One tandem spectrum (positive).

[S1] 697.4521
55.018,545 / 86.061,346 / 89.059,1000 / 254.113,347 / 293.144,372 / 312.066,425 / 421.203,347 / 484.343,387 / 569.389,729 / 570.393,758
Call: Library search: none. Formula: undetermined. Low-mass fragments fit 89.059 C4H9O2+, 86.061 C4H8NO+, 55.018 C3H3O+. Often a marker: 89.059 (polyethylene glycol unit); isomers are possible. RT 11.2 min.

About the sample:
The study covers: Tolypocladium inflatum, Tolypocladium geodes, Tolypocladium cylindrosporum, Tolypocladium tundrense
MS platform: 6545 Q-TOF LC/MS
Study design: Prefractions and HPLC fractions from four Tolypocladium fungal species were analysed by LC-MS and molecular networking to find peptaibols and related peptides such as tolypocladamide. The runs include methanol blanks and successive fractionation steps of T. inflatum.
Preparation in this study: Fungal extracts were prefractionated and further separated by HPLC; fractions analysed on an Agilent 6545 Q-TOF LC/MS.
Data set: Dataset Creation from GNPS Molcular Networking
